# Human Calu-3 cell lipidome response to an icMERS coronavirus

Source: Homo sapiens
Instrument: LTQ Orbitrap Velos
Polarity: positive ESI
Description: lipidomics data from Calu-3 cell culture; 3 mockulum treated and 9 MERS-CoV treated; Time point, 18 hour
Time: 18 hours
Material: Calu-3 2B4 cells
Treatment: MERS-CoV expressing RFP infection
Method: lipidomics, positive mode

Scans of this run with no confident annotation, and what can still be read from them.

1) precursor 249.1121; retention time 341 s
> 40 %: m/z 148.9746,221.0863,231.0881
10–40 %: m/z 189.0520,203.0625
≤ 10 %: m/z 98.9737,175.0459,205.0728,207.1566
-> The ion is C14H17O4+. This scan alone may not settle the call. Much of the strong signal is not assigned to this ion.

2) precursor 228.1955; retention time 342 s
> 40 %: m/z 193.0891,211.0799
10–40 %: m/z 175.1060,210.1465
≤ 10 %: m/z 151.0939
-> The ion is C13H26NO2+. This scan alone may not settle the call. Much of the strong signal is not assigned to this ion.

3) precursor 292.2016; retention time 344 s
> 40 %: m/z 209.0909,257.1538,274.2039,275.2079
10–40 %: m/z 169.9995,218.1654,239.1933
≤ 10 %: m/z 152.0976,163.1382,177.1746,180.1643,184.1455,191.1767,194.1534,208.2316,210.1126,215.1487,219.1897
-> Ion formula probably C16H26N3O2+. This scan alone may not settle the call.

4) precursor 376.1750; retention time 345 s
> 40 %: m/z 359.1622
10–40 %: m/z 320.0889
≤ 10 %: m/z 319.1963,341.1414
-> Ion formula probably C20H26NO6+. This scan alone may not settle the call. Much of the strong signal is not assigned to this ion.

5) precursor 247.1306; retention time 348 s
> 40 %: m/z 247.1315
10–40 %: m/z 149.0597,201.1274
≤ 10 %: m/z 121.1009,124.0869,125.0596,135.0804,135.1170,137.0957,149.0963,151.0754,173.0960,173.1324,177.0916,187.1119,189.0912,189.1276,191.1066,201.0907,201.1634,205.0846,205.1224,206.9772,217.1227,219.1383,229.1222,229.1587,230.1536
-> Ion formula probably C15H19O3+.
Annotated peaks: 121.1009 = C9H13+ (C6H6O3 lost) | 125.0596 = C7H9O2+ (C8H10O lost) | 135.0804 = C9H11O+ (C6H8O2 lost) | 135.1170 = C10H15+ (C5H4O3 lost) | 137.0957 = C9H13O+ (C6H6O2 lost) | 149.0597 = C9H9O2+ (C6H10O lost) | 149.0963 = C10H13O+ (C5H6O2 lost) | 151.0754 = C9H11O2+ (C6H8O lost) | 173.0960 = C12H13O+ (C3H6O2 lost) | 173.1324 = C13H17+ (C2H2O3 lost) | 177.0916 = C11H13O2+ (C4H6O lost) | 187.1119 = C13H15O+ (C2H4O2 lost) | 189.0912 = C12H13O2+ (C3H6O lost) | 189.1276 = C13H17O+ (C2H2O2 lost) | 191.1066 = C12H15O2+ (C3H4O lost) | 201.0907 = C13H13O2+ (C2H6O lost) | 201.1274 = C14H17O+ (CH2O2 lost) | 205.1224 = C13H17O2+ (C2H2O lost) | 217.1227 = C14H17O2+ (CH2O lost) | 219.1383 = C14H19O2+ (CO lost) | 229.1222 = C15H17O2+ (H2O lost) | 247.1315 = C15H19O3+ precursor

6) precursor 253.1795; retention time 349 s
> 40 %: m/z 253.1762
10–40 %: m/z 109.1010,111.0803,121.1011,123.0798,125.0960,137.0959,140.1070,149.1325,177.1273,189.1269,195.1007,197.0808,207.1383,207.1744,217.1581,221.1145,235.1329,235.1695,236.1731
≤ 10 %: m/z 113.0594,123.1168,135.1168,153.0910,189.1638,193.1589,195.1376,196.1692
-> Neutral losses: H2O to 235.1695, 2 H2O to 217.1581, CH2O2 to 207.1744, C2H6O to 207.1383. By mass alone: 149.1325 C11H17+, 137.0959 C9H13O+, 135.1168 C10H15+, 125.0960 C8H13O+, 123.1168 C9H15+, 121.1011 C9H13+, 111.0803 C7H11O+, 109.1010 C8H13+.

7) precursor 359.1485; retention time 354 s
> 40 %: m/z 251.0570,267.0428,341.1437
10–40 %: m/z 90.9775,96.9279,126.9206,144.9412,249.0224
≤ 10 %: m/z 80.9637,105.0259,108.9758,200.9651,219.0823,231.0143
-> Ion formula probably C20H23O6+. This scan alone may not settle the call. Much of the strong signal is not assigned to this ion.

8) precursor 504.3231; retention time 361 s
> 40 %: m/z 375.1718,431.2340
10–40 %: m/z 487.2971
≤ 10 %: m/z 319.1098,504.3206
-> Ion formula probably C29H47NO4P+.
Structure candidates for C29H43O4P [M+NH4]+, most likely first: CC(C)(C)c1cc2c(c(C(C)(C)C)c1)OP(=O)(O)Oc1c(cc(C(C)(C)C)cc1C(C)(C)C)C2 0.47 | something else 0.53
Annotated peaks: 319.1098 = C17H20O4P+ (C12H27N lost) | 375.1718 = C21H28O4P+ (C8H19N lost) | 431.2340 = C25H36O4P+ (C4H11N lost) | 487.2971 = C29H44O4P+ (NH3 lost) | 504.3206 = C29H47NO4P+ precursor
